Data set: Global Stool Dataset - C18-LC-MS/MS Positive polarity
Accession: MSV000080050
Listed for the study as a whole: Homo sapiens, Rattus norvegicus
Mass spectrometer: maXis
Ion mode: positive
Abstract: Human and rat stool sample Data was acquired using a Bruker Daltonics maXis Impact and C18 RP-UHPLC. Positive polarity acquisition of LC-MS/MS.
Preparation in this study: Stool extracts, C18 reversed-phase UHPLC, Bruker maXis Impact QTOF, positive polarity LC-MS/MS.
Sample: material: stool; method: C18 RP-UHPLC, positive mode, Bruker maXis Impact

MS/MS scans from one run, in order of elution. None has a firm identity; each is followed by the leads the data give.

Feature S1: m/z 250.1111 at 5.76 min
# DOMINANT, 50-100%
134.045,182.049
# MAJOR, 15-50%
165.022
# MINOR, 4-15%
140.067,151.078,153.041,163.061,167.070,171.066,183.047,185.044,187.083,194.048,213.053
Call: Mass differences fit C5H8 to 182.049. Peaks explained: 182.049 C6H8N5S+, 134.045 C5H4N5+. Ion formula probably C11H16N5S+. (p = 0.54).
Structure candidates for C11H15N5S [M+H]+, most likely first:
N-(3-methylbut-2-enyl)-2-methylsulfanyl-7H-purin-6-amine, CSc1nc(NCC=C(C)C)c2[nH]cnc2n1 0.38
other 0.62

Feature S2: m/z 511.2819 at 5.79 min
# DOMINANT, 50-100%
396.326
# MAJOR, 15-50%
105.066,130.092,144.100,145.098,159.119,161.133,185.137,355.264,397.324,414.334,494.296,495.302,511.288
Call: Ion formula probably C26H43N2O6S+. This scan alone may not settle the call.

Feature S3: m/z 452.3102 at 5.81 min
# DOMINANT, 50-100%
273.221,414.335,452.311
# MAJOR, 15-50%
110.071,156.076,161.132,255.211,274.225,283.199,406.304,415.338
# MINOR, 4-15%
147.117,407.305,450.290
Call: Mass differences fit CH2O2 to 406.304. C24H42N3O5+; most likely C24H41N3O5 as [M+H]+. No structure assigned. This scan alone may not settle the call. (p = 0.73)

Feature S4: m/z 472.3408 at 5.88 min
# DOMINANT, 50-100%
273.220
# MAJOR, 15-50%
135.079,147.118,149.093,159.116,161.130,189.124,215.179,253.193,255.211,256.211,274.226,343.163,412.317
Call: Mass differences fit C2H4O2 to 412.317. Ion formula probably C29H46NO4+.

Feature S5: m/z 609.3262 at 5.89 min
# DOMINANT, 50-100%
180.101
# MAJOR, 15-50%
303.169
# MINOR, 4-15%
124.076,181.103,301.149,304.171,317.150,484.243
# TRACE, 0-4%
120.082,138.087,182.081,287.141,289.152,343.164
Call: C33H45N4O7+; most likely C33H44N4O7 as [M+H]+. No structure assigned. (p = 0.85).
Structure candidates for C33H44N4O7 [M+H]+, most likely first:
CCC1=C(C)C(Cc2[nH]c(Cc3[nH]c(CC4NC(=O)C(C)=C4CCO)c(C)c3CCC(=O)O)c(CCC(=O)O)c2C)NC1=O 0.30
CC=C1C(=O)NC(Cc2[nH]c(Cc3[nH]c(=CC4NC(=O)C(C)C4CC)c(=CO)c3CCC(=O)O)c(CCC(=O)O)c2C)C1C 0.04
CCC1C(=O)NC(Cc2[nH]c(Cc3[nH]c(C=C4NC(=O)C(C)C4CC)c(C)c3CCC(=O)O)c(CCC(=O)O)c2C)C1=CO 0.04
other 0.62

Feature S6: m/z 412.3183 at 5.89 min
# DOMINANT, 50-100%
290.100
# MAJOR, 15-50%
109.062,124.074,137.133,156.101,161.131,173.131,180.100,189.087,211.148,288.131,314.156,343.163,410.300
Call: Ion formula probably C27H42NO2+. This scan alone may not settle the call. Much of the strong signal is not assigned to this ion.

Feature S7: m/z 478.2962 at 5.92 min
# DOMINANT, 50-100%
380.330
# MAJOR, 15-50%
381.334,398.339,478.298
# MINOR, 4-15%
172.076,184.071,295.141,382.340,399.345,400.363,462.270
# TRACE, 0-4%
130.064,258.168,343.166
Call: Mass differences fit SO3 to 398.339. Ion formula probably C27H44NO4S+. Likely class: Steroids and steroid derivatives. (p = 0.63)

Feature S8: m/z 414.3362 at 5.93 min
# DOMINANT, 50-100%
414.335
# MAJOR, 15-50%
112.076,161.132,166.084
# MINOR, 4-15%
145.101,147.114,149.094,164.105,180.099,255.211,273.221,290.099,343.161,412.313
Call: Peaks explained: 273.221 C19H29O+, 255.211 C19H27+, 164.105 C10H14NO+, 161.132 C12H17+, 145.101 C11H13+, 112.076 C6H10NO+. Ion formula C27H44NO2+; adduct and structure open.

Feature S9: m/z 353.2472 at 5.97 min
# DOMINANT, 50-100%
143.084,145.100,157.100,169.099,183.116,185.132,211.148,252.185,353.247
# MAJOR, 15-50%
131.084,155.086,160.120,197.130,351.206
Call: Fragments: 183.116 C14H15+, 157.100 C12H13+, 145.100 C11H13+. C24H33O2+; most likely C24H36O4 as [M+H-2H2O]+. No structure assigned.

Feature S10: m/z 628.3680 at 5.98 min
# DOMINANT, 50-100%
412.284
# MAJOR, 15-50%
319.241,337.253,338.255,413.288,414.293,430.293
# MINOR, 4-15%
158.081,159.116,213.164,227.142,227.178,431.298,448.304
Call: Assigned ions: 448.304 C26H42NO5+, 430.293 C26H40NO4+, 337.253 C24H33O+, 319.241 C24H31+, 227.142 C16H19O+, 213.164 C16H21+. C32H54NO11+; most likely C32H53NO11 as [M+H]+. No structure assigned. (p = 0.96).
Structure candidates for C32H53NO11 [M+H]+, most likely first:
CC(CCC(=O)NCC(=O)O)C1CCC2C3C(O)CC4CC(OC5OC(CO)C(O)C(O)C5O)CCC4(C)C3CC(O)C12C (in silico) 0.18
other 0.82

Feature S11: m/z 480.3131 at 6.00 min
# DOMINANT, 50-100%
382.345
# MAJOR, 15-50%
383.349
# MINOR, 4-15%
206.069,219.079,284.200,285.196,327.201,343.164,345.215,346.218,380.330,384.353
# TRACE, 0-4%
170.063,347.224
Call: Ion formula probably C27H46NO4S+. (p = 0.78)

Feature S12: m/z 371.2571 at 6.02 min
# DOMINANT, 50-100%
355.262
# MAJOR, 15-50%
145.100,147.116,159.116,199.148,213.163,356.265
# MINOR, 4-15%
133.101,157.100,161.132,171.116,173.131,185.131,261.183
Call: Ion formula C24H35O3+; adduct and structure open. Likely class: Steroids and steroid derivatives. (p = 1.00)

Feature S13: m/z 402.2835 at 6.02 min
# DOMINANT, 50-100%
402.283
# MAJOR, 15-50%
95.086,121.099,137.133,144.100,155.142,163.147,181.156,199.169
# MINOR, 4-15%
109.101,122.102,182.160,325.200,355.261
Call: Ion formula C21H40NO6+; adduct and structure open. This scan alone may not settle the call.

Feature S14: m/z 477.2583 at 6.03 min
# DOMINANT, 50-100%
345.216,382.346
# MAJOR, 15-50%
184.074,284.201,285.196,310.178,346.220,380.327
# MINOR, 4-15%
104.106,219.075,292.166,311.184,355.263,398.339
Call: Mass differences fit C5H8O4 to 345.216. C25H37N2O7+; most likely C25H36N2O7 as [M+H]+. No structure assigned. This scan alone may not settle the call. (p = 0.77)

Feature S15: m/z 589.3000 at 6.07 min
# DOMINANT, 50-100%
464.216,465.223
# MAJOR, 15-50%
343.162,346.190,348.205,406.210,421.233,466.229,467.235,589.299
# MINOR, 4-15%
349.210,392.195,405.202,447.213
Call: Main product ions: 466.229 C26H32N3O5+, 465.223 C28H33O6+, 464.216 C26H30N3O5+. C33H41N4O6+; most likely C33H40N4O6 as [M+H]+. No structure assigned. (p = 0.87).
Structure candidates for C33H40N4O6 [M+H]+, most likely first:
CC=C1C(=CC2=NC(=Cc3[nH]c(CC4NC(=O)C(CC)=C4C)c(C)c3CCC(=O)O)C(CCC(=O)O)=C2C)NC(=O)C1C (in silico) 0.13
other 0.87

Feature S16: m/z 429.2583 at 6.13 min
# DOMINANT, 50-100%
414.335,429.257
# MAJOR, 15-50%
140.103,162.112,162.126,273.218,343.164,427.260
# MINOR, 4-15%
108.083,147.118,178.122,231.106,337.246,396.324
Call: Ion formula probably C24H38NaO5+. This scan alone may not settle the call. Much of the strong signal is not assigned to this ion.

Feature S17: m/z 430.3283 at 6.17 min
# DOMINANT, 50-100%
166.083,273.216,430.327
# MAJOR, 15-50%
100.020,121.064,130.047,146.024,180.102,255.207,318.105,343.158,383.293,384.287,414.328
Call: Mass differences fit C2H6O to 384.287. Ion formula probably C27H44NO3+. This scan alone may not settle the call. Much of the strong signal is not assigned to this ion.

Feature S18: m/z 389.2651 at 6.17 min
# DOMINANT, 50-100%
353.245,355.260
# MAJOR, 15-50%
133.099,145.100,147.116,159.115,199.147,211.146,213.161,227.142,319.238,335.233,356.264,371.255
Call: Mass differences fit H2O to 371.255, 2 H2O to 353.245, 3 H2O to 335.233. Ion formula C24H37O4+; adduct and structure open. Much of the strong signal is not assigned to this ion.

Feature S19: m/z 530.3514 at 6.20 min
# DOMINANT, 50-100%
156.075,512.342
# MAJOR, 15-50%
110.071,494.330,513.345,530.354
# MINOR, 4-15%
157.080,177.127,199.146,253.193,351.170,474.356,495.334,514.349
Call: Mass differences fit H2O to 512.342, 2 H2O to 494.330. Main product ions: 512.342 C28H50NO5S+, 494.330 C28H48NO4S+, 253.193 C19H25+, 199.146 C15H19+, 177.127 C12H17O+. Ion formula probably C28H52NO6S+. (p = 0.55)

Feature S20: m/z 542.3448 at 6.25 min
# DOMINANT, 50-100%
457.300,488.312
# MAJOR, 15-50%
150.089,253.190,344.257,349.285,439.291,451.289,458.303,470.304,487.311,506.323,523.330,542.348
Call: Mass differences fit 2 H2O to 506.323, 3 H2O to 488.312.

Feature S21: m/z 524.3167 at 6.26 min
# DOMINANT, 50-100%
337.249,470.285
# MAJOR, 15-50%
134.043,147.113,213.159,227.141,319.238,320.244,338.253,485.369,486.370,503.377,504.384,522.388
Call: Mass differences fit 3 H2O to 470.285. Ion formula probably C28H46NO8+. This scan alone may not settle the call.

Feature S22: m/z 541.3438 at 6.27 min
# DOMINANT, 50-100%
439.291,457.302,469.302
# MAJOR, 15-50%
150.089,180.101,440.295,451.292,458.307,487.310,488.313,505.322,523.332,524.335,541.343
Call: Mass differences fit H2O to 523.332, 2 H2O to 505.322, 3 H2O to 487.310. Ion formula probably C28H49N2O8+. This scan alone may not settle the call. (p = 0.61)

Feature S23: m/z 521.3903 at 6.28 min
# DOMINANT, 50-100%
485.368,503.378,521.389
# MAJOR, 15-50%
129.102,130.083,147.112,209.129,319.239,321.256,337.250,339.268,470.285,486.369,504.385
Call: Mass differences fit H2O to 503.378, 2 H2O to 485.368.

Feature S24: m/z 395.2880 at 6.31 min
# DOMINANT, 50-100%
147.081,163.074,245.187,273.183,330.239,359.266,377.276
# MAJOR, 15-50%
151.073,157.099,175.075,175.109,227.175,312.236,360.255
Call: Mass differences fit H2O to 377.276, 2 H2O to 359.266. Ion formula probably C22H39N2O4+. The call may need more than this one scan. (p = 0.61)

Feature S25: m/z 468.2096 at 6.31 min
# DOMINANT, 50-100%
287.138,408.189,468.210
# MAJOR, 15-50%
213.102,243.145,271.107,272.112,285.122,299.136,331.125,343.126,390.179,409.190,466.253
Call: Mass differences fit C2H4O2 to 408.189. Ion formula probably C25H30N3O6+. This scan alone may not settle the call. (p = 0.72)

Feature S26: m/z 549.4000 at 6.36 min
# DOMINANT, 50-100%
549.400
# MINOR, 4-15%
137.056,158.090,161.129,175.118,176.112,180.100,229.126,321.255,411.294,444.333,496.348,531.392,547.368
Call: Fragment formulas: 411.294 C21H39N4O4+, 321.255 C19H33N2O2+, 175.118 C6H15N4O2+. Ion formula probably C30H53N4O5+. (p = 0.52).
Structure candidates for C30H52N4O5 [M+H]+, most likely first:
Arg-UDCA, CC(CCC(=O)NC(CCCNC(=N)N)C(=O)O)C1CCC2C3C(O)CC4CC(O)CCC4(C)C3CCC12C 0.15
other 0.85

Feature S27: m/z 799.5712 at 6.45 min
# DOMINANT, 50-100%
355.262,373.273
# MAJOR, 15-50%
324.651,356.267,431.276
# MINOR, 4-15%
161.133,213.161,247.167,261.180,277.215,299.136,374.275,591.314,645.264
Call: Ion formula probably C48H79O9+. This ion alone may not settle the call. (p = 0.76)

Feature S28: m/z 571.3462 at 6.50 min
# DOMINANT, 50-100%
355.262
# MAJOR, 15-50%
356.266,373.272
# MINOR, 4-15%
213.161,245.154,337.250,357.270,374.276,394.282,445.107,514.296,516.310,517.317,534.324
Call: Ion formula C30H51O10+; adduct and structure open. This scan alone may not settle the call. Much of the strong signal is not assigned to this ion.

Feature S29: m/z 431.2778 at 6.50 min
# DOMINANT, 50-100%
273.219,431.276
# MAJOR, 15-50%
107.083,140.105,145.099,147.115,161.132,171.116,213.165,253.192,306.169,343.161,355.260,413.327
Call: Small ions: 171.116 C13H15+, 161.132 C12H17+.
